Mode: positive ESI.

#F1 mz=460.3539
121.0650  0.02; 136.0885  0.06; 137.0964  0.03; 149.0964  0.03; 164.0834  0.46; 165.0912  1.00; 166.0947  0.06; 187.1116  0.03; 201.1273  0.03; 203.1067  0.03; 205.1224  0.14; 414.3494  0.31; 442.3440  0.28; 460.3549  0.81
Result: Neutral losses: H2O to 442.3440, CH2O2 to 414.3494. Ranked ion formulas (unconfirmed): C27H46N3O3+ (95% of fragment height); C25H51NO4P+ (95% of fragment height). If right, neutral C27H45N3O3, [M+H]+. If C27H46N3O3+: main product ions: 442.3440 C27H44N3O2+, 414.3494 C26H44N3O+, 205.1224 C13H17O2+, 165.0912 C10H13O2+. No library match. tR 644 s.

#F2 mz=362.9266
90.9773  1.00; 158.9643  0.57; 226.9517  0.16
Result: Likely salt cluster ion: C5H5O10Na6+. tR 693 s.

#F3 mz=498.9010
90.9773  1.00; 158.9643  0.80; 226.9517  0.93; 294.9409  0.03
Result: Likely salt cluster ion: C7H3O10F6Na6+. tR 672 s.

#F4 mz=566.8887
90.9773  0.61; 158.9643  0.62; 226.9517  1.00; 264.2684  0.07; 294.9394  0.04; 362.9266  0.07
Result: Reads as inorganic or metal-containing ion. tR 692 s.

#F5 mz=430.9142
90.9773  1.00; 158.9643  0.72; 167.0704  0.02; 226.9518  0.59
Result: Likely salt cluster ion: C6H6O12Na7+. tR 676 s.

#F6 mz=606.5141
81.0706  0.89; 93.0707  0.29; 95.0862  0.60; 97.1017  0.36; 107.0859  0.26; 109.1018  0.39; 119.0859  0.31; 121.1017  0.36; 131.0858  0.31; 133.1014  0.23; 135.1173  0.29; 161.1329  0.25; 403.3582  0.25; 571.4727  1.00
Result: Low-mass fragments fit 161.1329 C12H17+, 135.1173 C10H15+, 133.1014 C10H13+, 131.0858 C10H11+, 121.1017 C9H13+, 119.0859 C9H11+, 109.1018 C8H13+, 107.0859 C8H11+, 97.1017 C7H13+, 95.0862 C7H11+, 93.0707 C7H9+, 81.0706 C6H9+. No confident formula. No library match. tR 682 s.

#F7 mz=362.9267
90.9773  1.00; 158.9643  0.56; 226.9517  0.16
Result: Likely salt cluster ion: C5H5O10Na6+. tR 687 s.

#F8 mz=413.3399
81.0706  0.07 [C6H9+]; 83.0863  0.08 [C6H11+]; 95.0862  0.11 [C7H11+]; 97.1018  0.07 [C7H13+]; 109.1016  0.07 [C8H13+]; 149.0963  0.44 [C10H13O+]; 151.0755  1.00 [C9H11O2+]; 165.0912  0.30 [C10H13O2+]; 177.0912  0.16 [C11H13O2+]; 189.0912  0.09 [C12H13O2+]; 191.1068  0.31 [C12H15O2+]; 205.1225  0.27 [C13H17O2+]; 219.1380  0.06 [C14H19O2+ (C14H26 lost)]; 413.3414  0.46 [precursor]
Result: Best ion formula, uncertain: C28H45O2+. A better scan would help confirm this. tR 646 s.
Chance of each structure for C28H44O2 [M+H]+: CC(C)=CCCC(C)CCCC(C)=CCCC1(C)CCc2cc(O)c(C)c(C)c2O1 (0.22); CC(=CCCC1(C)CCc2c(C)c(O)cc(C)c2O1)CCC=C(C)CCCC(C)C (0.10); not listed (0.68)

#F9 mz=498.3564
95.0861  0.04; 107.0496  1.00 [C7H7O+]; 163.1119  0.62 [C11H15O+]; 191.1066  0.24 [C12H15O2+]; 218.1539  0.16 [C14H20NO+]; 219.1746  0.37 [C15H23O+]; 229.0860  0.25 [C14H13O3+]; 247.1695  0.43 [C16H23O2+]; 285.1486  0.61 [C18H21O3+]; 341.2119  0.21 [C22H29O3+ (C9H19NO lost)]; 359.2466  0.04; 360.8843  0.03; 369.2064  0.09 [C23H29O4+ (C8H19N lost)]; 425.2718  0.08 [C27H37O4+ (C4H11N lost)]
Result: Ion C31H48NO4+, likely [M+NH4]+ of C31H44O4; structure open. tR 648 s.

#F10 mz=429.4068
81.0705  0.09 [C6H9+]; 83.0862  0.12 [C6H11+]; 95.0861  0.09 [C7H11+]; 97.1017  0.12 [C7H13+]; 109.1017  0.06 [C8H13+]; 111.1172  0.06 [C8H15+]; 121.1016  0.06 [C9H13+]; 135.1171  0.06 [C10H15+]; 149.0963  0.67 [C10H13O+]; 165.0911  0.06 [C10H13O2+]; 167.0704  0.14; 303.3049  0.09 [C22H39+ (C3H14N2O3 lost)]; 321.3152  0.18 [C22H41O+ (C3H12N2O2 lost)]; 338.3418  1.00 [C22H44NO+ (C3H9NO2 lost)]
Result: Best ion formula, uncertain: C25H53N2O3+. tR 642 s.

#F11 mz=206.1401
95.0610  0.19 [C5H7N2+ (C5H9N3 lost)]; 109.0766  0.17 [C6H9N2+ (C4H7N3 lost)]; 112.0875  0.33 [C5H10N3+ (C5H6N2 lost)]; 122.0717  0.38 [C6H8N3+ (C4H8N2 lost)]; 123.0919  0.19 [C7H11N2+ (C3H5N3 lost)]; 124.0873  0.37 [C6H10N3+ (C4H6N2 lost)]; 148.0870  0.34 [C8H10N3+ (C2H6N2 lost)]; 163.0978  0.26 [C8H11N4+ (C2H5N lost)]; 164.0931  0.51 [C7H10N5+ (C3H6 lost)]; 164.1172  0.18; 165.1136  0.45 [C8H13N4+ (C2H3N lost)]; 189.1137  0.49 [C10H13N4+ (NH3 lost)]; 191.1433  0.69; 206.1405  1.00 [precursor]
Result: The ion is C10H16N5+. tR 698 s.

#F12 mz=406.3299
101.9265  0.03; 274.7270  0.03; 329.0168  0.06; 360.3239  0.77 [C22H43NNaO+ (CH2O2 lost)]; 406.3291  1.00 [precursor]
Result: Best ion formula, uncertain: C23H45NNaO3+. tR 682 s.
Chance of each structure for C23H45NO3 [M+Na]+: 11-(dodecanoylamino)undecanoic acid, CCCCCCCCCCCC(=O)NCCCCCCCCCCC(=O)O (0.07); Serinolamide A, CCCCCCCCCCCCCC=CCCC(=O)N(C)C(CO)COC (0.04); not listed (0.89)

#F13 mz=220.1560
109.0765  0.24 [C6H9N2+ (C5H9N3 lost)]; 110.0716  0.25 [C5H8N3+ (C6H10N2 lost)]; 111.0920  0.23 [C6H11N2+ (C5H7N3 lost)]; 112.0876  0.26 [C5H10N3+ (C6H8N2 lost)]; 136.0870  0.36 [C7H10N3+ (C4H8N2 lost)]; 137.0822  0.71 [C6H9N4+ (C5H9N lost)]; 138.1022  0.26 [C7H12N3+ (C4H6N2 lost)]; 161.0821  0.24 [C8H9N4+ (C3H9N lost)]; 162.1025  0.37 [C9H12N3+ (C2H6N2 lost)]; 177.1132  0.33; 179.0929  0.94; 179.1286  0.25; 203.1293  0.38 [C11H15N4+ (NH3 lost)]; 220.1559  1.00 [precursor]
Result: Best ion formula, uncertain: C11H18N5+. tR 665 s.

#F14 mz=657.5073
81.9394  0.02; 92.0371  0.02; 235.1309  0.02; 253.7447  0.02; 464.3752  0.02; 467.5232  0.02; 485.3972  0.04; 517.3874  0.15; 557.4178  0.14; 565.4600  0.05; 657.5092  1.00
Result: Ranked ion formulas (unconfirmed): C36H69N2O8+ (73% of fragment height). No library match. tR 682 s.

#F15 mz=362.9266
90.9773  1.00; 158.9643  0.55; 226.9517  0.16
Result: Likely salt cluster ion: C5H5O10Na6+. tR 676 s.

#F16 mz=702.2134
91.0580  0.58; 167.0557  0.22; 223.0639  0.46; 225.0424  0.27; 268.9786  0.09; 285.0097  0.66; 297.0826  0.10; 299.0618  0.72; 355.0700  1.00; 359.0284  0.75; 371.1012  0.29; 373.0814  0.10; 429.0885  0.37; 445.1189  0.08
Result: Reads as siloxane background ion. tR 662 s.

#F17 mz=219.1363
95.0608  0.18 [C5H7N2+ (C5H8N4 lost)]; 109.0763  0.16 [C6H9N2+ (C4H6N4 lost)]; 110.0717  0.46 [C5H8N3+ (C5H7N3 lost)]; 111.0923  0.13 [C6H11N2+ (C4H4N4 lost)]; 112.0875  0.27 [C5H10N3+ (C5H5N3 lost)]; 136.0870  0.57 [C7H10N3+ (C3H5N3 lost)]; 137.0824  0.51 [C6H9N4+ (C4H6N2 lost)]; 151.0978  0.23 [C7H11N4+ (C3H4N2 lost)]; 161.0823  0.29 [C8H9N4+ (C2H6N2 lost)]; 176.0929  0.16 [C8H10N5+ (C2H5N lost)]; 177.1134  0.41; 178.1087  0.69 [C8H12N5+ (C2H3N lost)]; 202.1087  0.39 [C10H12N5+ (NH3 lost)]; 219.1357  1.00 [precursor]
Result: Best ion formula, uncertain: C10H15N6+. tR 650 s.

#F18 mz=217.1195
110.0717  0.19 [C5H8N3+ (C5H5N3 lost)]; 111.0794  0.12; 122.0720  0.13 [C6H8N3+ (C4H5N3 lost)]; 134.0716  0.32 [C7H8N3+ (C3H5N3 lost)]; 135.0665  0.39 [C6H7N4+ (C4H6N2 lost)]; 136.0742  0.16 [C6H8N4+•]; 149.0822  0.33 [C7H9N4+ (C3H4N2 lost)]; 175.0980  0.59 [C9H11N4+ (CH2N2 lost)]; 176.0926  0.60 [C8H10N5+ (C2H3N lost)]; 176.1055  0.14 [C9H12N4+•]; 177.1001  0.31; 190.1077  0.14; 200.0914  0.16; 217.1198  1.00 [precursor]
Result: Best ion formula, uncertain: C10H13N6+. tR 651 s.

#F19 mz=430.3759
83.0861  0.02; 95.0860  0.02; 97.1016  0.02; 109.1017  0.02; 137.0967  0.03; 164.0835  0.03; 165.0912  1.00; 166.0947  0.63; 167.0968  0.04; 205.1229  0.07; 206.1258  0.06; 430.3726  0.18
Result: Best ion formula, uncertain: C29H49O2+. The selected precursor is its M+1 isotope peak. tR 654 s.

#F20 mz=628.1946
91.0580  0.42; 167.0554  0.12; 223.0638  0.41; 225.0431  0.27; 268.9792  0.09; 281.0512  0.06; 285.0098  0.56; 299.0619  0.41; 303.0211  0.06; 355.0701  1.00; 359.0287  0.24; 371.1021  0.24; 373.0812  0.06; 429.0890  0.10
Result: Reads as siloxane background ion. tR 649 s.

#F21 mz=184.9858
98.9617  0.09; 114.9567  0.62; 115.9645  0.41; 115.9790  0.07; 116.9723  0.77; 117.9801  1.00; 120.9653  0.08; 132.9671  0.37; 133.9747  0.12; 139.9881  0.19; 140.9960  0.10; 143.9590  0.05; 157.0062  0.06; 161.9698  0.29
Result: Reads as inorganic or metal-containing ion. tR 663 s.

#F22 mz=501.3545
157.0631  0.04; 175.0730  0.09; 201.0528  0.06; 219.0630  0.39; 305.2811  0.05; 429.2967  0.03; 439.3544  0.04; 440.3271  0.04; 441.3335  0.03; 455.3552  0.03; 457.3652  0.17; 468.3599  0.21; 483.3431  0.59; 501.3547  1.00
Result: Ion C29H50NaO5+, likely [M+Na]+ of C29H50O5; structure open. tR 643 s.

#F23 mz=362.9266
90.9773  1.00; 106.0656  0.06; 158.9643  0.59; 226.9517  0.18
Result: Likely salt cluster ion: C5H5O10Na6+. tR 682 s.

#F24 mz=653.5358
81.0706  0.55 [C6H9+]; 83.0863  0.22 [C6H11+]; 93.0705  0.22 [C7H9+]; 95.0861  0.65 [C7H11+]; 97.1017  0.19 [C7H13+]; 107.0860  0.20 [C8H11+]; 109.1017  0.32 [C8H13+]; 121.1015  0.23 [C9H13+]; 123.1172  0.17 [C9H15+]; 135.1171  0.18 [C10H15+]; 337.2738  1.00 [C21H37O3+]; 339.2895  0.17 [C21H39O3+]; 599.5039  0.98 [C39H67O4+ (3 H2O lost)]; 617.5143  0.52 [C39H69O5+ (2 H2O lost)]
Result: Best ion formula, uncertain: C39H73O7+. tR 658 s.

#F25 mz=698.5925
81.0705  0.16 [C6H9+]; 93.0707  0.12 [C7H9+]; 95.0863  0.31 [C7H11+]; 97.1014  0.10 [C7H13+]; 107.0859  0.14 [C8H11+]; 109.1015  0.18 [C8H13+]; 121.1012  0.19 [C9H13+]; 133.1012  0.12 [C10H13+]; 163.1483  0.10 [C12H19+]; 337.2731  0.82 [C21H37O3+]; 339.2875  0.14; 599.5048  0.85 [C39H67O4+ (C2H13NO3 lost)]; 617.4324  0.09; 617.5154  1.00 [C39H69O5+ (C2H11NO2 lost)]
Result: Best ion formula, uncertain: C41H80NO7+. tR 658 s.

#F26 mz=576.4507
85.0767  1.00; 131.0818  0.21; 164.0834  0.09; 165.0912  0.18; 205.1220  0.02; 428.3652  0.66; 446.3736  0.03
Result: Low-mass fragments fit 131.0818 C5H11N2O2+, 85.0767 C4H9N2+. No confident formula. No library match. tR 652 s.

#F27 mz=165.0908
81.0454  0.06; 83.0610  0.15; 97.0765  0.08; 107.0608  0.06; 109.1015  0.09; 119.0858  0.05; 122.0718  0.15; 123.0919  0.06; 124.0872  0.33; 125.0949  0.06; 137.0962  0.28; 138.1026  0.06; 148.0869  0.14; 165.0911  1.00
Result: Best ion formula, uncertain: C10H13O2+. A better scan would help confirm this. tR 652 s.

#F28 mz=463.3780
81.0705  0.19 [C6H9+]; 83.0862  0.21 [C6H11+]; 85.1019  0.17 [C6H13+]; 95.0861  0.19 [C7H11+]; 125.0600  0.16 [C7H9O2+]; 127.0755  0.58 [C7H11O2+]; 139.0755  1.00 [C8H11O2+]; 177.0910  0.24 [C11H13O2+]; 299.0615  0.21; 319.3000  0.16 [C22H39O+ (C7H12O3 lost)]; 347.3318  0.26 [C24H43O+ (C5H8O3 lost)]; 417.3758  0.26 [C28H49O2+ (CH2O2 lost)]; 445.3672  0.86 [C29H49O3+ (H2O lost)]; 463.3800  0.77 [precursor]
Result: Ion C29H51O4+, likely [M+H]+ of C29H50O4; structure open. tR 663 s.
Chance of each structure for C29H50O4 [M+H]+: Alpha-Tocospiro A, CC(=O)C1(O)C(C)=C(C)C(=O)C12CCC(C)(CCCC(C)CCCC(C)CCCC(C)C)O2 (0.15); CC(=O)C12OC(C)(CCCC(C)CCCC(C)CCCC(C)C)CCC1(O)C(=O)C(C)=C2C (0.09); CC1=C(CCC(C)(O)CCCC(C)CCCC(C)CCCC(C)C)C(=O)C2(C)OC2(C)C1=O (0.05); CC1=C(C)C(=O)C2(C)OC(C)(CCCC(C)CCCC(C)CCCC(C)C)CCC2(O)C1=O (0.04); CC1=C(C)C(=O)C2(CCC(C)(O)CCCC(C)CCCC(C)CCCC(C)C)OC2(C)C1=O (0.04); not listed (0.63)

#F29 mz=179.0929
81.0454  0.07 [C4H5N2+ (C4H6N2O lost)]; 95.0610  0.28 [C5H7N2+ (C3H4N2O lost)]; 97.0766  0.12 [C5H9N2+ (C3H2N2O lost)]; 110.0718  0.08 [C5H8N3+ (C3H3NO lost)]; 111.0921  0.08 [C6H11N2+ (C2N2O lost)]; 120.0560  0.07 [C6H6N3+ (C2H5NO lost)]; 121.0764  0.09 [C7H9N2+ (CH2N2O lost)]; 136.0871  0.14 [C7H10N3+ (HNCO lost)]; 137.0823  1.00 [C6H9N4+ (C2H2O lost)]; 138.0665  0.08 [C6H8N3O+ (C2H3N lost)]; 138.1027  0.25; 161.0824  0.06 [C8H9N4+ (H2O lost)]; 162.1026  0.20; 179.0933  0.24 [precursor]
Result: Ion C8H11N4O+, likely [M+H]+ of C8H10N4O; structure open. tR 659 s.

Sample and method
Sample origin: Mus musculus
MS platform: Q Exactive
Preparation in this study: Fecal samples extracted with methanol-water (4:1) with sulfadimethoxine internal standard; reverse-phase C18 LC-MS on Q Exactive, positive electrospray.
Sample: health: healthy; extract: methanol-water (4:1); material: feces; treatment: iron-deficient diet; time: day 82; method: C18 reverse phase, positive ESI, Q Exactive
Title: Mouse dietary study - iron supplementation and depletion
